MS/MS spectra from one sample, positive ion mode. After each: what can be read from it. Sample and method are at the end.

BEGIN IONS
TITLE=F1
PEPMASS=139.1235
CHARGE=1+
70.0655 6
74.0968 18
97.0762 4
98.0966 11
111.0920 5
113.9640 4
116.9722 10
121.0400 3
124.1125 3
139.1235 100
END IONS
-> Best ion formula, uncertain: C8H15N2+. The call may need more than this one scan. Confidence 0.73. Retention time: 5.5 min.
Peak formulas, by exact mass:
139.1235 C8H15N2+ precursor
111.0920 C6H11N2+ (C2H4 lost)
98.0966 C6H12N+ (C2H3N lost)
97.0762 C5H9N2+ (C3H6 lost)
74.0968 C4H12N+ (C4H3N lost)
70.0655 C4H8N+ (C4H7N lost)

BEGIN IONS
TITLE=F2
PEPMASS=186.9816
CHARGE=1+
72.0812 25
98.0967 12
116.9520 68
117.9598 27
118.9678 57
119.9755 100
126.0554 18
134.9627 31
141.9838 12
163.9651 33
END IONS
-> Likely inorganic or metal-containing ion. A better scan would help confirm this. Confidence 0.78. Retention time: 5.7 min.

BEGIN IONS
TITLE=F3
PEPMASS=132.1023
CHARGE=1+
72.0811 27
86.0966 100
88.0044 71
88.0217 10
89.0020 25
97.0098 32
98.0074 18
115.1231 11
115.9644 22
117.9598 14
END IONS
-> Likely formula C6H13NO2 ([M+H]+, ion C6H14NO2+). Much of the strong signal is not assigned to this ion. Retention time: 5.7 min.

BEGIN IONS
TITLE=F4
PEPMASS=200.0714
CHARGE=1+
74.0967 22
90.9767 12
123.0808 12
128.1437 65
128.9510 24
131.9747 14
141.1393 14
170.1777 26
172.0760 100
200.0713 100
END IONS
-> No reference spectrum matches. No formula scored well. Neutral losses: CO to 172.0760. Fragments with one fitting formula: 123.0808 C8H11O+. Retention time: 5.8 min.

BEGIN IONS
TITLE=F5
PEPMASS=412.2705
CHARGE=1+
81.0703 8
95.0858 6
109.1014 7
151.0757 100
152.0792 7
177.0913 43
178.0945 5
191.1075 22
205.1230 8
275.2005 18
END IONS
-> Likely CCCCCC(CC(CCc1ccc(OC)c(OC)c1)OC(C)=O)OC(C)=O or a close isomer (C22H34O6, [M+NH4]+). Confidence 0.74. Retention time: 5.8 min.
Structure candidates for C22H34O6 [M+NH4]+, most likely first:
CCCCCC(CC(CCc1ccc(OC)c(OC)c1)OC(C)=O)OC(C)=O: 0.74
not listed: 0.26
Peak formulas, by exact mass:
275.2005 C18H27O2+
205.1230 C13H17O2+
191.1075 C12H15O2+
177.0913 C11H13O2+
151.0757 C9H11O2+
109.1014 C8H13+
95.0858 C7H11+
81.0703 C6H9+

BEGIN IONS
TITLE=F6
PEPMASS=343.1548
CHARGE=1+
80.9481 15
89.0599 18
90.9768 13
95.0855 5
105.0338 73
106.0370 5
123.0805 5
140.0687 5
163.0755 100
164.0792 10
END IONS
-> [M+H]+ of C20H22O5; best candidate, uncertain: Di(propylene glycol) dibenzoate, CC(COCC(C)OC(=O)c1ccccc1)OC(=O)c1ccccc1. Class: Benzene and substituted derivatives. Confidence 0.58. Retention time: 5.6 min.
Structure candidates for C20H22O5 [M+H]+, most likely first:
Di(propylene glycol) dibenzoate, CC(COCC(C)OC(=O)c1ccccc1)OC(=O)c1ccccc1: 0.58
2-(2-benzoyloxypropoxy)propyl benzoate, CC(COC(=O)c1ccccc1)OCC(C)OC(=O)c1ccccc1: 0.11
3-(3-benzoyloxypropoxy)propyl benzoate, O=C(OCCCOCCCOC(=O)c1ccccc1)c1ccccc1: 0.10
2-(1-benzoyloxypropan-2-yloxy)propyl benzoate, CC(COC(=O)c1ccccc1)OC(C)COC(=O)c1ccccc1: 0.09
not listed: 0.12
Peak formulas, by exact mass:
163.0755 C10H11O2+
123.0805 C8H11O+
105.0338 C7H5O+
95.0855 C7H11+

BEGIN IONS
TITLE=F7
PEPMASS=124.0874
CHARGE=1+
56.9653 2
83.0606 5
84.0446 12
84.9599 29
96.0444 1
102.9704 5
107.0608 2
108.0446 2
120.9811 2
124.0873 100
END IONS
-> Best ion formula, uncertain: C6H10N3+. The call may need more than this one scan. Retention time: 5.5 min.

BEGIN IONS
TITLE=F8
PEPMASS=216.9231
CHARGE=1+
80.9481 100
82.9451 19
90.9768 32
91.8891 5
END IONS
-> Reads as salt cluster ion (C2O2ClF3Na3+). Confidence 0.97. Retention time: 5.4 min.

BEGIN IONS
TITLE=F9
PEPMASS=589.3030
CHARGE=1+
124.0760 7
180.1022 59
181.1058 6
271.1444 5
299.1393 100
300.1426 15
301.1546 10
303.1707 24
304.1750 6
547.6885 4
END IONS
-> Tentatively C=CC1=C(C)C(Cc2[nH]c(Cc3[nH]c(C=C4NC(=O)C(C)=C4CC)c(C)c3CCC(=O)O)c(CCC(=O)O)c2C)NC1=O or a related isomer (C33H40N4O6, [M+H]+). Confidence 0.51. Retention time: 5.6 min.
Peak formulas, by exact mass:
303.1707 C17H23N2O3+
301.1546 C17H21N2O3+
299.1393 C17H19N2O3+
271.1444 C16H19N2O2+
180.1022 C10H14NO2+
124.0760 C7H10NO+

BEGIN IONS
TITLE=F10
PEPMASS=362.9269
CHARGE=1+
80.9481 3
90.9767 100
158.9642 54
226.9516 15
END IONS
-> Reads as salt cluster ion (C5H5O10Na6+). Confidence 0.94. Retention time: 5.4 min.

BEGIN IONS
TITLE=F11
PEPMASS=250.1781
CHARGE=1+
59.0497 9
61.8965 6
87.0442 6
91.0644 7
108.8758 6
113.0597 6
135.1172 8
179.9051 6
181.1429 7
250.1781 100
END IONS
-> The ion is C13H25NNaO2+. Another ion of the same compound would help confirm this. Retention time: 5.8 min.

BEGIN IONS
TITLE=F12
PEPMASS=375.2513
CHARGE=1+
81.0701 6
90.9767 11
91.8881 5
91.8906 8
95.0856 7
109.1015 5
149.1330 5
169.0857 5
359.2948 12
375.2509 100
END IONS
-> Best ion formula, uncertain: C21H36NaO4+. Another ion of the same compound would help confirm this. Retention time: 5.7 min.

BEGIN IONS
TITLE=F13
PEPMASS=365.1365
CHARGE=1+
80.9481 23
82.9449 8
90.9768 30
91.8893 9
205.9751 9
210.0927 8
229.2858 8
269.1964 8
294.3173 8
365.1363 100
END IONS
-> The ion is C20H22NaO5+. Another ion of the same compound would help confirm this. Retention time: 5.6 min.

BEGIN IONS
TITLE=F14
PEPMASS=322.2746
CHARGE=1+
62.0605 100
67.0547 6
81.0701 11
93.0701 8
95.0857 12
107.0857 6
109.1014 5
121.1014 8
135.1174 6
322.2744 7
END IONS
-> Tentatively the lipid NAE 18:3 (C20H35NO2, [M+H]+). Confidence 0.93. Retention time: 5.6 min.
Peak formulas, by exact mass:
322.2744 C20H36NO2+ precursor
135.1174 C10H15+
121.1014 C9H13+
109.1014 C8H13+
107.0857 C8H11+
95.0857 C7H11+
93.0701 C7H9+
81.0701 C6H9+
67.0547 C5H7+
62.0605 C2H8NO+

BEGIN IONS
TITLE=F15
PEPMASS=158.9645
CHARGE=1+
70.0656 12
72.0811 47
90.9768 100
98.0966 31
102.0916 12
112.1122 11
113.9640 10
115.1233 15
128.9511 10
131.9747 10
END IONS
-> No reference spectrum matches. No formula scored well. Retention time: 5.5 min.

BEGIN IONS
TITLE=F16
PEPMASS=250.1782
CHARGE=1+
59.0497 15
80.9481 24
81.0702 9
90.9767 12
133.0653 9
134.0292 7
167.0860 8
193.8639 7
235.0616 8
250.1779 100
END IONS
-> The ion is C13H25NNaO2+. Another ion of the same compound would help confirm this. Retention time: 5.4 min.

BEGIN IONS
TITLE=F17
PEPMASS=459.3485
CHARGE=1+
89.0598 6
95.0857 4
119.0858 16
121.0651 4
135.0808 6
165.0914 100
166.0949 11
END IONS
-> Best ion formula, uncertain: C29H47O4+. Confidence 0.85. Retention time: 5.8 min.
Peak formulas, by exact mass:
165.0914 C10H13O2+
135.0808 C9H11O+
121.0651 C8H9O+
119.0858 C9H11+
95.0857 C7H11+

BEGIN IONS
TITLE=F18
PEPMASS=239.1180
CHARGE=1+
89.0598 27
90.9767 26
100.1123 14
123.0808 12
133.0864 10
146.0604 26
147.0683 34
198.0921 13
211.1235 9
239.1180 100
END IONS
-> Best ion formula, uncertain: C15H15N2O+. A better scan would help confirm this. Retention time: 5.4 min.

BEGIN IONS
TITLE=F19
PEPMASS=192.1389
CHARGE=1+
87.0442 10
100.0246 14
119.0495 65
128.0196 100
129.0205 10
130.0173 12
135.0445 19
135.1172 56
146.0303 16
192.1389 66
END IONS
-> Best ion formula, uncertain: C12H18NO+. Retention time: 5.5 min.

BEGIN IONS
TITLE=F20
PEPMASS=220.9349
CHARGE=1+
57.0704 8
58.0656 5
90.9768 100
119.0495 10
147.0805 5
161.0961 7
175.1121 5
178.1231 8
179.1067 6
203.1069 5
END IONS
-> Likely inorganic or metal-containing ion. A better scan would help confirm this. Confidence 0.78. Retention time: 5.5 min.

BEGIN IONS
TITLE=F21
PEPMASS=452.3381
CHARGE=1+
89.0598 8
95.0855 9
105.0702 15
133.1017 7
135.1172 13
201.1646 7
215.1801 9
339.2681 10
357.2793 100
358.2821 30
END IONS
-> Tentatively CC(=O)OC1CC2CC(O)CCC2(C)C2CCC3(C)C(C(C)CCC(=O)O)CCC3C12 or a related isomer (C26H42O5, [M+NH4]+). Confidence 0.51. Retention time: 5.7 min.
Structure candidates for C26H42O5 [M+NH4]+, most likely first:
CC(=O)OC1CCC2(C)C(CCC3C2CC(O)C2(C)C(C(C)CCC(=O)O)CCC32)C1: 0.25
CC(=O)OC1CCC2(C)C(C1)CC(O)C1C2CCC2(C)C(C(C)CCC(=O)O)CCC12: 0.13
CC(=O)OC1CC2CC(O)CCC2(C)C2CCC3(C)C(C(C)CCC(=O)O)CCC3C12: 0.13
CC(=O)OC1CC2C(CCC3CC(O)CCC32C)C2CCC(C(C)CCC(=O)O)C12C: 0.07
not listed: 0.42
Peak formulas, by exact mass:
357.2793 C24H37O2+ (C2H9NO3 lost)
339.2681 C24H35O+
215.1801 C16H23+
201.1646 C15H21+
135.1172 C10H15+
133.1017 C10H13+
105.0702 C8H9+
95.0855 C7H11+

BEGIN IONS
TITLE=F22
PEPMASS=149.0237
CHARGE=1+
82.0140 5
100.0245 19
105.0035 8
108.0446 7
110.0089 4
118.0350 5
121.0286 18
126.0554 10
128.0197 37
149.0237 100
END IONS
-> The ion is C8H5O3+. A better scan would help confirm this. Retention time: 5.7 min.

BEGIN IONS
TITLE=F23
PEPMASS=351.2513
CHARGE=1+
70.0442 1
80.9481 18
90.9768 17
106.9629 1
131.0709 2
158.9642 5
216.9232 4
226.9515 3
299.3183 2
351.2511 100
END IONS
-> The ion is C19H36NaO4+. Another ion of the same compound would help confirm this. Retention time: 5.6 min.

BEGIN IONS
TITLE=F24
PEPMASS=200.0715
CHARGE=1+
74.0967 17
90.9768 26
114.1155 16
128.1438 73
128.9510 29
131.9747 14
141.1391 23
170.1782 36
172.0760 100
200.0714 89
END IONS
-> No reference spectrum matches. No formula scored well. Neutral losses: CO to 172.0760. Retention time: 5.5 min.

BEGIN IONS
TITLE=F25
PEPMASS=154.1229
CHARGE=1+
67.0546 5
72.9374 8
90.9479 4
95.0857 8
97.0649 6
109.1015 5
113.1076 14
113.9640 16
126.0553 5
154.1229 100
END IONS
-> Best ion formula, uncertain: C9H16NO+. Retention time: 5.4 min.

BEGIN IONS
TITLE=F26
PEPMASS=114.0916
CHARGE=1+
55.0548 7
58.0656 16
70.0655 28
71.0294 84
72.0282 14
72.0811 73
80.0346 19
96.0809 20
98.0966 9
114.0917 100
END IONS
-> Likely formula C6H11NO ([M+H]+, ion C6H12NO+). Confidence 0.72. Retention time: 5.8 min.
Peak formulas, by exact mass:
114.0917 C6H12NO+ precursor
96.0809 C6H10N+ (H2O lost)
72.0811 C4H10N+ (C2H2O lost)
70.0655 C4H8N+ (C2H4O lost)
58.0656 C3H8N+ (C3H4O lost)
55.0548 C4H7+ (C2H5NO lost)

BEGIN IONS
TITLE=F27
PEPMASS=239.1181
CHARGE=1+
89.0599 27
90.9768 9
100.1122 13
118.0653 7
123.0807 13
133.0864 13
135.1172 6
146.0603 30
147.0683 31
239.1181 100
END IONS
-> Best ion formula, uncertain: C15H15N2O+. A better scan would help confirm this. Retention time: 5.8 min.

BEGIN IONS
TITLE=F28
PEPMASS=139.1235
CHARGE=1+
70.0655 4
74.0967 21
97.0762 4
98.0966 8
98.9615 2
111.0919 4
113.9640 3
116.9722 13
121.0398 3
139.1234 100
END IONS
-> Best ion formula, uncertain: C8H15N2+. A better scan would help confirm this. Confidence 0.72. Retention time: 5.8 min.
Peak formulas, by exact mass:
139.1234 C8H15N2+ precursor
111.0919 C6H11N2+ (C2H4 lost)
98.0966 C6H12N+ (C2H3N lost)
97.0762 C5H9N2+ (C3H6 lost)
74.0967 C4H12N+ (C4H3N lost)
70.0655 C4H8N+ (C4H7N lost)

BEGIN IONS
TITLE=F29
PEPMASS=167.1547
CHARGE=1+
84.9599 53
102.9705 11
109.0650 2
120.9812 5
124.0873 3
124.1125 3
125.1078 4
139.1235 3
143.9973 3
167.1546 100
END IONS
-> Best ion formula, uncertain: C10H19N2+. The call may need more than this one scan. Retention time: 5.8 min.

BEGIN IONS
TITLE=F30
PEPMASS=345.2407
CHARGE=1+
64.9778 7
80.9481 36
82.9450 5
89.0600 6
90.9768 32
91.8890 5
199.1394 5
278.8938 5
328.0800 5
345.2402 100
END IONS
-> Best ion formula, uncertain: C20H34NaO3+. Another ion of the same compound would help confirm this. Retention time: 5.4 min.

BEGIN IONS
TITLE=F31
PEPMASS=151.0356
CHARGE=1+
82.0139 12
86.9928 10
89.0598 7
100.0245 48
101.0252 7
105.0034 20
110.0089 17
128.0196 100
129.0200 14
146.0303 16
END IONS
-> Reads as magnesium adduct ion (MgC5H7N2O2+). Confidence 0.79. Retention time: 5.6 min.

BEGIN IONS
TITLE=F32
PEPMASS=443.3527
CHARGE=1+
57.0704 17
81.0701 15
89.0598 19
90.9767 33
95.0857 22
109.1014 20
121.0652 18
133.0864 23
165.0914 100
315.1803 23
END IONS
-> Likely formula C29H46O3 ([M+H]+, ion C29H47O3+). Confidence 0.77. Retention time: 5.5 min.
Structure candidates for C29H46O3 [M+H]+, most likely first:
CC(C)=CCCC(C)=CCCC(C)=CCCC(C)(O)CCc1c(C)c(O)c(C)c(C)c1O: 0.17
CC(C)=CCCC(C)=CCCC(C)=CCCC(C)(O)CCc1c(C)c(C)c(O)c(O)c1C: 0.05
not listed: 0.78
Peak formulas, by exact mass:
165.0914 C10H13O2+
121.0652 C8H9O+
109.1014 C8H13+
95.0857 C7H11+
81.0701 C6H9+
57.0704 C4H9+

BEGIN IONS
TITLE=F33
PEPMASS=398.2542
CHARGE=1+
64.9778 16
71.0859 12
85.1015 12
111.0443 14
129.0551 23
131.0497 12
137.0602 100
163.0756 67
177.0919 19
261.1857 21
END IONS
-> Likely formula C21H32O6 ([M+NH4]+, ion C21H36NO6+). Confidence 0.77. Retention time: 5.4 min.
Structure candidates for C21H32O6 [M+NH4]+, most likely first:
Diacetoxy-6-gingerdiol, CCCCCC(CC(CCc1ccc(O)c(OC)c1)OC(C)=O)OC(C)=O: 0.14
COc1cc(CCC(O)CC(=O)CCC2CCC(O)C(OC)C2)ccc1O: 0.06
COC(=O)CCCCCCC(CC(=O)CCc1ccc(O)c(OC)c1)OC: 0.03
not listed: 0.77
Peak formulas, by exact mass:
261.1857 C17H25O2+
177.0919 C11H13O2+
163.0756 C10H11O2+
137.0602 C8H9O2+
131.0497 C9H7O+
129.0551 C6H9O3+
111.0443 C6H7O2+
85.1015 C6H13+
71.0859 C5H11+

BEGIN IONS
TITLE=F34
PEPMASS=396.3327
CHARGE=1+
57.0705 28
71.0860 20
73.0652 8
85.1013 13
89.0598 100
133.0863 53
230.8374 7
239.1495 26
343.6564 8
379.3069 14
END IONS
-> Tentatively 2-[2-[2-[2-(2-decoxyethoxy)ethoxy]ethoxy]ethoxy]ethanol, CCCCCCCCCCOCCOCCOCCOCCOCCO or a related isomer (C20H42O6, [M+NH4]+). Class: Organooxygen compounds. Confidence 0.50. Retention time: 5.4 min.
Structure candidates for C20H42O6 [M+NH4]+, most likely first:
2-[2-[2-[2-(2-decoxyethoxy)ethoxy]ethoxy]ethoxy]ethanol, CCCCCCCCCCOCCOCCOCCOCCOCCO: 0.50
CCCCC(C)CCCCOCCOCCOCCOCCOCCO: 0.06
CCCCCCC(C)CCOCCOCCOCCOCCOCCO: 0.05
CC(C)CCCCCCCOCCOCCOCCOCCOCCO: 0.04
CCCCCC(C)CCCOCCOCCOCCOCCOCCO: 0.04
not listed: 0.31
Peak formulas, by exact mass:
379.3069 C20H43O6+ (NH3 lost)
239.1495 C10H23O6+
133.0863 C6H13O3+
89.0598 C4H9O2+
85.1013 C6H13+
73.0652 C4H9O+
71.0860 C5H11+
57.0705 C4H9+

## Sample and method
Sample origin: Homo sapiens
Mass spectrometer: Q Exactive
Preparation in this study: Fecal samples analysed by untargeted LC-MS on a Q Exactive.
Material: feces
Clinical group: inflammatory bowel disease
Data set: IBD Stool Samples Metabolomics
Repository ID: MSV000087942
